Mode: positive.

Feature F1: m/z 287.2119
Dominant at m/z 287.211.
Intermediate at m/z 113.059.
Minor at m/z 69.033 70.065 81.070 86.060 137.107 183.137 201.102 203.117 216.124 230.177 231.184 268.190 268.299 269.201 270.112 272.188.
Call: Tentative composition C18H27N2O+. This scan alone may not settle the call. Estimated probability 0.76. It comes off at 6.6 min.
Assigned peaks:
  287.211: C18H27N2O+ precursor
  272.188: C17H24N2O+•
  269.201: C18H25N2+ (loss of H2O)
  231.184: C15H23N2+ (loss of C3H4O)
  230.177: C15H22N2+•
  203.117: C12H15N2O+ (loss of C6H12)
  201.102: C12H13N2O+ (loss of C6H14)
  137.107: C8H13N2+
  86.060: C4H8NO+
  81.070: C6H9+
  70.065: C4H8N+
  69.033: C4H5O+

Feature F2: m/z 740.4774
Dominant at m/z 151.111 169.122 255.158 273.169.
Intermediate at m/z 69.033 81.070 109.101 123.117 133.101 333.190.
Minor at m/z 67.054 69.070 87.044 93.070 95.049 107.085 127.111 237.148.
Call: Tentative composition C36H70NO14+. Another ion of the same compound would help confirm this. Estimated probability 0.57. It comes off at 6.6 min.
Assigned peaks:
  333.190: C16H29O7+
  273.169: C14H25O5+
  255.158: C14H23O4+
  237.148: C14H21O3+
  169.122: C10H17O2+
  151.111: C10H15O+
  133.101: C10H13+
  127.111: C8H15O+
  123.117: C9H15+
  109.101: C8H13+
  107.085: C8H11+
  95.049: C6H7O+
  93.070: C7H9+
  87.044: C4H7O2+
  81.070: C6H9+
  69.070: C5H9+
  69.033: C4H5O+
  67.054: C5H7+

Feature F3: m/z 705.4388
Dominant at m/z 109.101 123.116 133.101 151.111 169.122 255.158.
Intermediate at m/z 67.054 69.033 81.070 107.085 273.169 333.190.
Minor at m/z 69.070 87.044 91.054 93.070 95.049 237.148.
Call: By mass alone: 169.122 C10H17O2+, 151.111 C10H15O+, 133.101 C10H13+, 123.116 C9H15+, 109.101 C8H13+, 107.085 C8H11+, 95.049 C6H7O+, 93.070 C7H9+, 91.054 C7H7+, 87.044 C4H7O2+, 81.070 C6H9+, 69.070 C5H9+, 69.033 C4H5O+, 67.054 C5H7+. Formula candidates: C36H65O13+ (score 0.29, explains 100%). It comes off at 6.7 min.

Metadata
Organism listed for the study: Alternaria
Instrument: Q Exactive
Study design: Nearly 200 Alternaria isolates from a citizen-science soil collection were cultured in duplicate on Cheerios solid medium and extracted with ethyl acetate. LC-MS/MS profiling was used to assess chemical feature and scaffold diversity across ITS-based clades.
Extract: ethyl acetate
Method: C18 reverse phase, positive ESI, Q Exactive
Material: fungal culture extract
Time: 3 weeks
Study: Chemical and Genetic Fungal Diversity
